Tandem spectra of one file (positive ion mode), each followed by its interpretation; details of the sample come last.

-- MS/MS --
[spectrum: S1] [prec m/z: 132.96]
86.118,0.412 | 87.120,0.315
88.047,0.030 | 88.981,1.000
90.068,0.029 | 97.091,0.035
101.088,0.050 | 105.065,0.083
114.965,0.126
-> Likely inorganic or metal-containing ion. A better scan would help confirm this. Confidence 0.78. RT = 5.7 min

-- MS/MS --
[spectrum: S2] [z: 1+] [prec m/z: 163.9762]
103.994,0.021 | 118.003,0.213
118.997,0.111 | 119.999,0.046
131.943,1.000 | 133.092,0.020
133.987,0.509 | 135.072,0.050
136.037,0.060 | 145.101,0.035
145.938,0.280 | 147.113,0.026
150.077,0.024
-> Likely inorganic or metal-containing ion. A better scan would help confirm this. Confidence 0.76. RT = 5.7 min

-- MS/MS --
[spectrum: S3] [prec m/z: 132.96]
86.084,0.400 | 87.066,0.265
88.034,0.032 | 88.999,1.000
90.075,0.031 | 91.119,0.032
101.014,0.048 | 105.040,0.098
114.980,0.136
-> Likely inorganic or metal-containing ion. A better scan would help confirm this. Confidence 0.78. RT = 5.8 min

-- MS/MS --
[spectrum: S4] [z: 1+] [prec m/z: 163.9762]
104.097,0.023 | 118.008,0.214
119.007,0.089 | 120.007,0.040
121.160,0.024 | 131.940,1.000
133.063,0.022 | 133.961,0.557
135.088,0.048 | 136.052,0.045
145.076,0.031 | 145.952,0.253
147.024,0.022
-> Likely inorganic or metal-containing ion. A better scan would help confirm this. Confidence 0.75. RT = 5.8 min

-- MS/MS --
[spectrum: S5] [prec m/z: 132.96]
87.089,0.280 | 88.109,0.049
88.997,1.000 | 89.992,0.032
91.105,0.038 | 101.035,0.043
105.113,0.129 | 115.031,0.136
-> Likely inorganic or metal-containing ion. A better scan would help confirm this. Confidence 0.78. RT = 5.8 min

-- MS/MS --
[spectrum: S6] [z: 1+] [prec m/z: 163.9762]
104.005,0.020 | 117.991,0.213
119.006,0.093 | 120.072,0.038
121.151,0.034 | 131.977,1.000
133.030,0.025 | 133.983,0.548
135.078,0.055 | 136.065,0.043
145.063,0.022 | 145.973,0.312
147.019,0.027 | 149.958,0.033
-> Likely inorganic or metal-containing ion. A better scan would help confirm this. Confidence 0.75. RT = 5.8 min

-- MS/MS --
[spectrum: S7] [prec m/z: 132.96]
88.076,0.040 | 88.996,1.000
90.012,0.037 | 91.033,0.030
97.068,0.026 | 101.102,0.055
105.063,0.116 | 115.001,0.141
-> Likely inorganic or metal-containing ion. A better scan would help confirm this. Confidence 0.78. RT = 5.8 min

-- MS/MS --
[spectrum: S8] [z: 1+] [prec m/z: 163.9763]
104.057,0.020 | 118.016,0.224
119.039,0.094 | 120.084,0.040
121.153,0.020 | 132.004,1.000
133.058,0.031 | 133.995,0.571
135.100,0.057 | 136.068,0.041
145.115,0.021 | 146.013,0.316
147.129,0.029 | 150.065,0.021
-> Likely inorganic or metal-containing ion. A better scan would help confirm this. Confidence 0.78. RT = 5.8 min

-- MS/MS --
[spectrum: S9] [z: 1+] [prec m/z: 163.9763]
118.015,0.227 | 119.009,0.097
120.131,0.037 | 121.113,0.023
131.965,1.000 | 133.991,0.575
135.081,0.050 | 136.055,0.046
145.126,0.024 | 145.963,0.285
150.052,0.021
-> Likely inorganic or metal-containing ion. A better scan would help confirm this. Confidence 0.75. RT = 5.8 min

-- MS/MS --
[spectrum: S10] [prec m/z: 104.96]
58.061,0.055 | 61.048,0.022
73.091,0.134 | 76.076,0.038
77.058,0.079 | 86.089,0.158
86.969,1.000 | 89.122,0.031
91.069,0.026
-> Likely inorganic or metal-containing ion. A better scan would help confirm this. Confidence 0.78. RT = 5.8 min

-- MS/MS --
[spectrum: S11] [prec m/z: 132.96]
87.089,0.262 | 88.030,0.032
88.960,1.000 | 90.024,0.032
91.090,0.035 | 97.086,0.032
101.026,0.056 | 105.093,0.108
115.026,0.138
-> Likely inorganic or metal-containing ion. A better scan would help confirm this. Confidence 0.78. RT = 5.8 min

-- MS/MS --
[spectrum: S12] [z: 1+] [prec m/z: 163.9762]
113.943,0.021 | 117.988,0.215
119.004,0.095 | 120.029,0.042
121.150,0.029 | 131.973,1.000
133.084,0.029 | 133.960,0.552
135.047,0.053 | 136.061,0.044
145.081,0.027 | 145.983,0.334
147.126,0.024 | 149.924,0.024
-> Likely inorganic or metal-containing ion. A better scan would help confirm this. Confidence 0.78. RT = 5.8 min

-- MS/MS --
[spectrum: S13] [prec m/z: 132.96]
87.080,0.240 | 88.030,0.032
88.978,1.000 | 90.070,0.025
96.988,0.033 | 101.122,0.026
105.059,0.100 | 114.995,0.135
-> Likely inorganic or metal-containing ion. A better scan would help confirm this. Confidence 0.78. RT = 5.8 min

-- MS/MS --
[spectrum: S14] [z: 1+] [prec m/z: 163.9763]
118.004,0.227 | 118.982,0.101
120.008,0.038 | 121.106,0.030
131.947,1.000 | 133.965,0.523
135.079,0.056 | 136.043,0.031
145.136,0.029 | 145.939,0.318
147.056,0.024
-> Likely inorganic or metal-containing ion. A better scan would help confirm this. Confidence 0.67. RT = 5.8 min

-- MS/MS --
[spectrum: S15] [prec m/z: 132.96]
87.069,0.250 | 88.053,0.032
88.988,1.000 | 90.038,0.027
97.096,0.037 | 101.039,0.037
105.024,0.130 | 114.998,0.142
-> Likely inorganic or metal-containing ion. A better scan would help confirm this. Confidence 0.78. RT = 5.9 min

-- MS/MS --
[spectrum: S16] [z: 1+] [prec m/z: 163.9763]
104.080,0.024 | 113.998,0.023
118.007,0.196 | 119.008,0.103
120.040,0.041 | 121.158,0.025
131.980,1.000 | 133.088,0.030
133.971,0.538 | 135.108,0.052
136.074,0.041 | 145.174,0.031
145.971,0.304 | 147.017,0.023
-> Likely inorganic or metal-containing ion. A better scan would help confirm this. Confidence 0.76. RT = 5.9 min

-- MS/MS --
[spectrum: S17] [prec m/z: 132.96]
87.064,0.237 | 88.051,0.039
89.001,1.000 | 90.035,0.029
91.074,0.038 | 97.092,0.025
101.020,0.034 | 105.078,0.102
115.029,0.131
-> Likely inorganic or metal-containing ion. A better scan would help confirm this. Confidence 0.78. RT = 5.9 min

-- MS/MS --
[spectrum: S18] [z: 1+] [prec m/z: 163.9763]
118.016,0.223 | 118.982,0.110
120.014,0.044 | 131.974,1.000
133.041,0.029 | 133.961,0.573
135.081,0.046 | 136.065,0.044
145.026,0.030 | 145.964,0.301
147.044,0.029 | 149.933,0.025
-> Likely inorganic or metal-containing ion. A better scan would help confirm this. Confidence 0.74. RT = 5.9 min

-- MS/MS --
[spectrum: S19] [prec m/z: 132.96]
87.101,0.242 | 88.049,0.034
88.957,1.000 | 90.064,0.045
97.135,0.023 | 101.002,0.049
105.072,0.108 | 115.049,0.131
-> Likely inorganic or metal-containing ion. A better scan would help confirm this. Confidence 0.78. RT = 5.9 min

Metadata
Instrument: LTQ Orbitrap Velos (Thermo Scientific)
Sample: run type: pooled QC
Data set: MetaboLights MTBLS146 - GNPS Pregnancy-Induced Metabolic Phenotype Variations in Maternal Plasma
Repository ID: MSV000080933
